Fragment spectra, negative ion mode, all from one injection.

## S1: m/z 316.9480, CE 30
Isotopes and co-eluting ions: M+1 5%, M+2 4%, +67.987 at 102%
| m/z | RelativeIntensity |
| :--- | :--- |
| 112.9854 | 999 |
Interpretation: Likely inorganic or metal-containing ion. This scan alone may not settle the call. tR 8.1 min.

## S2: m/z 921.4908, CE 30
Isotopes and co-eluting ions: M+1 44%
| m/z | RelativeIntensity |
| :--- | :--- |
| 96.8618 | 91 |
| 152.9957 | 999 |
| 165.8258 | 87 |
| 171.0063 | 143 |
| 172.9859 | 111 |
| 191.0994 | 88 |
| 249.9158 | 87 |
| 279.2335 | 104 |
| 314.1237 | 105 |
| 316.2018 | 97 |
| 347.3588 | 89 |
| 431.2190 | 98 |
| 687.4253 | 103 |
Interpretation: [M-H]- of C45H80O15P2; a weak lead is CCCCCC=CCC=CCC=CCC=CCCCC(=O)OCC(O)COP(=O)(O)OCC(O)COP(=O)(O)OCC(O)COC(=O)CCCCCC=CCCCCCCCC or something close to it. Class: Glycerophospholipids. tR 8.1 min.
Fragment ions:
  152.9957 = C3H6O5P-
  171.0063 = C3H8O6P-
  172.9859 = C2H6O7P-
  279.2335 = C18H31O2-
  431.2190 = C21H36O7P-

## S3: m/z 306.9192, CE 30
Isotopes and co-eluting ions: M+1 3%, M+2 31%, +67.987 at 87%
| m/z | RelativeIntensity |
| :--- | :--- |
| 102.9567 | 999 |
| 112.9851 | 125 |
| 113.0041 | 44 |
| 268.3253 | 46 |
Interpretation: Likely inorganic or metal-containing ion. tR 8.1 min.

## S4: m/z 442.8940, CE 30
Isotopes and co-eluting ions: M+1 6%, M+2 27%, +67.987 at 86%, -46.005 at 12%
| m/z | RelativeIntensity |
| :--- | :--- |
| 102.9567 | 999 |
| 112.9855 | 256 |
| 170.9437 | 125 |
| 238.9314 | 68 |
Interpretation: Likely inorganic or metal-containing ion. tR 8.1 min.

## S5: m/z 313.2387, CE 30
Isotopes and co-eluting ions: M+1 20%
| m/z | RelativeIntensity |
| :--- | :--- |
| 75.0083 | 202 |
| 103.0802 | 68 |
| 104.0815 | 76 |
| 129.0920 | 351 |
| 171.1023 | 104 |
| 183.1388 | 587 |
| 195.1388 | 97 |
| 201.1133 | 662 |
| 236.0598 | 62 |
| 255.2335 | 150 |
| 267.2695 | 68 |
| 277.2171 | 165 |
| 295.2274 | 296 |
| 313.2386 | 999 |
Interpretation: Likely the lipid FA 18:1;O2 (C18H34O4, [M-H]-). tR 8.1 min.
Fragment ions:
  75.0083 = C2H3O3-
  129.0920 = C7H13O2- (loss of C11H20O2)
  171.1023 = C9H15O3- (loss of C9H18O)
  183.1388 = C11H19O2- (loss of C7H14O2)
  195.1388 = C12H19O2- (loss of C6H14O2)
  201.1133 = C10H17O4- (loss of C8H16)
  255.2335 = C16H31O2- (loss of C2H2O2)
  277.2171 = C18H29O2- (loss of 2 H2O)
  295.2274 = C18H31O3- (loss of H2O)
  313.2386 = C18H33O4- precursor

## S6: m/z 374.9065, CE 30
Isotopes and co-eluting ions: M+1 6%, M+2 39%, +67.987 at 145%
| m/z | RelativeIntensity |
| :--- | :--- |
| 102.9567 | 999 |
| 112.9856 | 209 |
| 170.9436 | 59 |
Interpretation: Reads as salt cluster ion (C5H5O10ClNa5-). tR 8.1 min.

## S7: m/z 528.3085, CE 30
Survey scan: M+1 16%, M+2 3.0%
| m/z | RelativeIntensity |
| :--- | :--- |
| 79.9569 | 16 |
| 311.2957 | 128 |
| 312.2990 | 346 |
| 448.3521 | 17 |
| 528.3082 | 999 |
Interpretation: Best ion formula, uncertain: C28H47O7S-. The selected precursor is its M+1 isotope peak. tR 8.1 min.

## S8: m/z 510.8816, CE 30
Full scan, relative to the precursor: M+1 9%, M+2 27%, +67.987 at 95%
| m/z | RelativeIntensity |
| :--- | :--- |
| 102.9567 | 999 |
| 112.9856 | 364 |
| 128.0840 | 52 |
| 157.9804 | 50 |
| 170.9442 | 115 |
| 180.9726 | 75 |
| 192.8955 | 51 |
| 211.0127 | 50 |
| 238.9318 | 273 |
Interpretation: Likely inorganic or metal-containing ion. tR 8.0 min.

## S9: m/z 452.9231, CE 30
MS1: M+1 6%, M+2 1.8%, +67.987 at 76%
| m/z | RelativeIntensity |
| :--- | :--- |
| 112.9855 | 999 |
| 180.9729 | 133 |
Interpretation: Reads as salt cluster ion (C7H7O14Na6-). tR 8.1 min.

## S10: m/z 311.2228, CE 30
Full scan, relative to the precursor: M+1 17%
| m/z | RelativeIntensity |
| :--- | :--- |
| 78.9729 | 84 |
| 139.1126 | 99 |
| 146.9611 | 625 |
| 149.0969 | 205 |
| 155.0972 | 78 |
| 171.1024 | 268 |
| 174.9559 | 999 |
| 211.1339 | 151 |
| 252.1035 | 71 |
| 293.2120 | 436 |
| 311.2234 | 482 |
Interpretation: Best ion formula, uncertain: C18H31O4-. tR 8.1 min.

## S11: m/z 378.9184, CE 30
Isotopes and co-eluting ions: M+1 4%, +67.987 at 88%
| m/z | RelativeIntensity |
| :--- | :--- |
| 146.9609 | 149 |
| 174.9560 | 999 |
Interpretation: Likely inorganic or metal-containing ion. tR 8.1 min.

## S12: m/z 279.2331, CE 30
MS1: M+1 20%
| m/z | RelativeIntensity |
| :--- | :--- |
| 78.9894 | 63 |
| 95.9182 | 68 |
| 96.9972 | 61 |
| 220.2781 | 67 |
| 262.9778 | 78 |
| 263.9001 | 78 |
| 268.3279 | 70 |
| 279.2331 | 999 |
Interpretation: The ion is C18H31O2-. This scan alone may not settle the call. tR 8.0 min.

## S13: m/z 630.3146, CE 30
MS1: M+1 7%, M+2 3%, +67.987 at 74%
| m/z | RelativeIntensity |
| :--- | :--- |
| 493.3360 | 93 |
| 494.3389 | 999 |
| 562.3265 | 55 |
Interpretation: Formula candidates: C27H54NO11P2- 0.14. tR 8.1 min.

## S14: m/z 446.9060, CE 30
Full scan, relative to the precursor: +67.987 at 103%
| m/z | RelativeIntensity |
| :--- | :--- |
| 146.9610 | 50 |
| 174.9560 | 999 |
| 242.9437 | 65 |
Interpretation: Likely inorganic or metal-containing ion. This scan alone may not settle the call. tR 8.1 min.

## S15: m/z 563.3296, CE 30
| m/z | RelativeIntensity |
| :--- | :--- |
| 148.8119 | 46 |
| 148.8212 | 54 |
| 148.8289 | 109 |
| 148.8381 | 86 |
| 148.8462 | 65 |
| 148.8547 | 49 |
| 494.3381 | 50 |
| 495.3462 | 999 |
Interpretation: Formula candidates: C28H53O7P2- 0.20. The spectrum may be mixed. tR 8.1 min.

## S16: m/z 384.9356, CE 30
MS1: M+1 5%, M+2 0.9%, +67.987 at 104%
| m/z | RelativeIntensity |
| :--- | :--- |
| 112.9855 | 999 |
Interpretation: Reads as salt cluster ion (C6O6F9Na2-). tR 8.1 min.

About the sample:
Source: Helicoverpa armigera
MS platform: Thermo Fusion Tribrid Orbitrap
Sample metadata: method: negative mode; medium: artificial diet; treatment: artificial diet (control); material: whole larvae; time: late response (48 h); chromatography: Reversed phase; ACQUITY UPLC HSS T3 (100 x 2.1mm,1.8um)
Study: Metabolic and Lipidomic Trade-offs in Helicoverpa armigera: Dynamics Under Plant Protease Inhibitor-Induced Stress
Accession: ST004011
